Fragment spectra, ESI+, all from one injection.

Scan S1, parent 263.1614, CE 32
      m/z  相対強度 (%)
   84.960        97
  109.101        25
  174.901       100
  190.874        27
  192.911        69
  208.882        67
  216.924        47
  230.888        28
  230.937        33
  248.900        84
Likely inorganic or metal-containing ion. The spectrum may be mixed. Retention time: 830 s.

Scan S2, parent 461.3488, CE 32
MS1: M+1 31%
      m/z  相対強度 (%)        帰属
   60.056        20
   70.065        27  C4H8N+
  112.087         8 C5H10N3+
  116.071        25 C5H10NO2+
  130.098         9 C5H12N3O+
  158.093        54 C6H12N3O2+
  175.119        55 C6H15N4O2+
  346.284         5
  444.321         5 C26H42N3O3+ loss of NH3
  461.349       100 C26H45N4O3+ (precursor)
Likely formula C26H44N4O3 ([M+H]+, ion C26H45N4O3+). Class: Carboxylic acids and derivatives. Retention time: 831 s.

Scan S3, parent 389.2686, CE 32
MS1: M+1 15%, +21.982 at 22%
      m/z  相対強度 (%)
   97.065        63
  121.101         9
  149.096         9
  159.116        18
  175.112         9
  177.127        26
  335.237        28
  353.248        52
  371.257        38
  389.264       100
Mass differences fit 2 H2O to 353.248, 3 H2O to 335.237. Small ions: 149.096 C10H13O+, 121.101 C9H13+, 97.065 C6H9O+. Retention time: 830 s.

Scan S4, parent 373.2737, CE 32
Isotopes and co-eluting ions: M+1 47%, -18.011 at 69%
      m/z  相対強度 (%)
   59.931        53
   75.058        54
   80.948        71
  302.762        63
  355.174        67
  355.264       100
Ion formula probably C24H37O3+. Retention time: 829 s.

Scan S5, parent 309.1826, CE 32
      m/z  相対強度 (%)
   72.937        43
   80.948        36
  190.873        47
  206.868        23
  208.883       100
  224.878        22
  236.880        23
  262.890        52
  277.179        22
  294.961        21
Composition C16H30KO3+; not identified further. Another ion of the same compound would help confirm this. The spectrum may be mixed. Retention time: 830 s.

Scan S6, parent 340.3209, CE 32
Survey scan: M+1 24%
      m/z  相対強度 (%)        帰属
   55.055         2
   69.070         5   C5H9+
   81.070         2
   83.086         3
   95.086         3
   97.102         2
  100.113         2
  281.248       100 C18H33O2+ loss of C3H9N
  281.302         2
  340.320        53 C21H42NO2+ (precursor)
Likely the lipid FA 16:1 ester of choline (C21H42NO2, [M]+). Retention time: 830 s.

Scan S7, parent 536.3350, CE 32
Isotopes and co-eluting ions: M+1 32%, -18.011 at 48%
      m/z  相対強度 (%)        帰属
   80.948        12
   86.097        13 C5H12N+
  104.107        75 C5H14NO+
  184.074       100 C5H15NO4P+
  310.066         6
  500.314         8 C26H47NO6P+ loss of 2 H2O
  518.323        43 C26H49NO7P+ loss of H2O
A weak lead: LPC 18:2;O, C26H50NO8P, [M+H]+. Retention time: 828 s.

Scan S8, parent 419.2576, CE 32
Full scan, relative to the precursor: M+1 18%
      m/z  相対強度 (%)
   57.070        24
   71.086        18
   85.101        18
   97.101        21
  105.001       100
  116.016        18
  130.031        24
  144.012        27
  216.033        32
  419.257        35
Ion formula probably C23H40KO4+. Another ion of the same compound would help confirm this. Much of the strong signal is not assigned to this ion. Retention time: 829 s.

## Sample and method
Source: Homo sapiens
Mass spectrometer: Thermo Q Exactive HF-X Orbitrap
Run type: standard
Material: NIST SRM 1950 blood plasma
This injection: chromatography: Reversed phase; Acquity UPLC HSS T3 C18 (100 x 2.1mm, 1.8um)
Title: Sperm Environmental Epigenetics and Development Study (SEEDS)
